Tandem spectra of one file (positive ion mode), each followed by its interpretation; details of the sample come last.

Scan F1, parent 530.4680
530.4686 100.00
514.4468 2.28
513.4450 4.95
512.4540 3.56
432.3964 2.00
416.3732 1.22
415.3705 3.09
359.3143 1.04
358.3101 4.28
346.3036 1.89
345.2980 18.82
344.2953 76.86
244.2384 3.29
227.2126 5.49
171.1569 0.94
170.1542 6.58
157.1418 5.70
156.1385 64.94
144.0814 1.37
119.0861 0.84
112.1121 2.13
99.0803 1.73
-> Ranked ion formulas (unconfirmed): C33H60N3O2+ (score 0.86, explains 66%). Top candidate: [M+H]+ of C33H59N3O2. If C33H60N3O2+: main product ions: 415.3705 C27H47N2O+, 358.3101 C24H40NO+, 344.2953 C23H38NO+, 244.2384 C13H30N3O+, 227.2126 C13H27N2O+, 170.1542 C10H20NO+, 156.1385 C9H18NO+. RT 423 s.

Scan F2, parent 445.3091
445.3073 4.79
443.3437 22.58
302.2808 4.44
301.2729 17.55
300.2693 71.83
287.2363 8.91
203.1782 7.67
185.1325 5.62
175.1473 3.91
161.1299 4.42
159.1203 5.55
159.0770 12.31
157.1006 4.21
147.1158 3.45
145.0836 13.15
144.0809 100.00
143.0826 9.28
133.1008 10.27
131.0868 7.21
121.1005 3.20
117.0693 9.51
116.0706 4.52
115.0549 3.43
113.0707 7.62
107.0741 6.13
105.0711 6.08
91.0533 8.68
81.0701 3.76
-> Small ions: 159.0770 C6H11N2O3+, 133.1008 C10H13+, 113.0707 C5H9N2O+. RT 432 s.

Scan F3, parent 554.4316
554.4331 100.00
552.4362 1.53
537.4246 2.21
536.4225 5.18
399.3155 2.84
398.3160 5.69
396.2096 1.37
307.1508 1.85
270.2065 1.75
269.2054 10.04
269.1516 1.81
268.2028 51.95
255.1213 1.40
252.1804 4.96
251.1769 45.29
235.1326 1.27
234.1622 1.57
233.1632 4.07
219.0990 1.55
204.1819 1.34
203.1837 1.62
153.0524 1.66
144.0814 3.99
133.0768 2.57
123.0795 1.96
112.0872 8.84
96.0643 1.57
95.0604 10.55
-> Small ions: 112.0872 C5H10N3+, 95.0604 C5H7N2+. RT 425 s.

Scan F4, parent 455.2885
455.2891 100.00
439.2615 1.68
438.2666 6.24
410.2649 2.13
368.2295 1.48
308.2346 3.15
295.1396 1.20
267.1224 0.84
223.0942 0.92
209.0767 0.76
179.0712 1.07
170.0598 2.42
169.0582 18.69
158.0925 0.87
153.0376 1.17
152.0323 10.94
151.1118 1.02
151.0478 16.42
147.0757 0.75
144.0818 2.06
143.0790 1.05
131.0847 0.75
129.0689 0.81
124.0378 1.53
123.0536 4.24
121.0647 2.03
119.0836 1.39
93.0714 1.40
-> C25H40N2NaO4+; most likely C25H40N2O4 as [M+Na]+. No structure assigned. Estimated probability 0.71. RT 436 s.
Assigned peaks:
- m/z 455.2891 precursor
- m/z 308.2346 C20H31NNa+
- m/z 223.0942 C10H16NaO4+
- m/z 179.0712 C10H11O3+
- m/z 169.0582 C5H10N2NaO3+
- m/z 152.0323 C5H7NNaO3+
- m/z 151.1118 C10H15O+
- m/z 151.0478 C5H8N2NaO2+
- m/z 147.0757 C5H11N2O3+
- m/z 143.0790 C4H12N2NaO2+
- m/z 124.0378 C4H7NNaO2+
- m/z 123.0536 C4H8N2NaO+
- m/z 121.0647 C8H9O+

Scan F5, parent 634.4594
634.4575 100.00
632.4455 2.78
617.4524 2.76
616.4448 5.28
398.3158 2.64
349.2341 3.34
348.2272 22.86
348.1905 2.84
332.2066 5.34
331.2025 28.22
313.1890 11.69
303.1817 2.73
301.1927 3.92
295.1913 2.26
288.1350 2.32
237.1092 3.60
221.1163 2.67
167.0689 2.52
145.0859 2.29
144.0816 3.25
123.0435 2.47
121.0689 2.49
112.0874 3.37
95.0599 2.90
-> Small ions: 145.0859 C7H13O3+, 112.0874 C5H10N3+, 95.0599 C5H7N2+. RT 427 s.

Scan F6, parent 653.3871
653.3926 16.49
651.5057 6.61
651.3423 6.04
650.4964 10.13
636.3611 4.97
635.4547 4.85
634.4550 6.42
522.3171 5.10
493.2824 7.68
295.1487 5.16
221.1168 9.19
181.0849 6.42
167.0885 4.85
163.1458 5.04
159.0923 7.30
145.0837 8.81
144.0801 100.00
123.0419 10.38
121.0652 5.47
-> Small ions: 159.0923 C10H11N2+, 121.0652 C8H9O+. RT 430 s.

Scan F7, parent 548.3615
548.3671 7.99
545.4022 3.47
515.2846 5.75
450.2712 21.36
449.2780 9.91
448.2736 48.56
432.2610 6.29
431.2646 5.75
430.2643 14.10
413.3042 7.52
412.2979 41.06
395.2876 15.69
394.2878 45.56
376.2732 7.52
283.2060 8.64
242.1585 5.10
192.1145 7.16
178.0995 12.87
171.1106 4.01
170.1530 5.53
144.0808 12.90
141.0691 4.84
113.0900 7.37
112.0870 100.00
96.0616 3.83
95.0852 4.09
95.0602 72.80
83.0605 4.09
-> Small ions: 112.0870 C5H10N3+, 95.0602 C5H7N2+. RT 435 s.

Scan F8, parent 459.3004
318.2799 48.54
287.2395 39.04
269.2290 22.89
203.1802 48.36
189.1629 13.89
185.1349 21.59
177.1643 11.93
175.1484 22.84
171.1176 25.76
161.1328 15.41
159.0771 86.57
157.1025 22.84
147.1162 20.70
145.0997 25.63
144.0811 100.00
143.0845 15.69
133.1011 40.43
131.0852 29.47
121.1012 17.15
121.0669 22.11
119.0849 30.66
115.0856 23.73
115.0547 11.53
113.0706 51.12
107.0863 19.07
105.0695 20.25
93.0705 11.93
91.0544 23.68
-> Losses from the precursor: C2H8NO4P to 318.2799. Small ions: 171.1176 C13H15+, 161.1328 C12H17+, 159.0771 C6H11N2O3+, 133.1011 C10H13+, 131.0852 C10H11+, 121.1012 C9H13+, 115.0547 C9H7+, 113.0706 C5H9N2O+, 107.0863 C8H11+, 105.0695 C8H9+, 93.0705 C7H9+, 91.0544 C7H7+. RT 431 s.

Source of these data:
Acquired on: maXis
Material: synthetic N-acyl amide mixture from C20:4 fatty acid
Method: LC-MS/MS positive mode, maXis Q-ToF
Run type: standard
Title: Synthetic mixtures of acyl amides
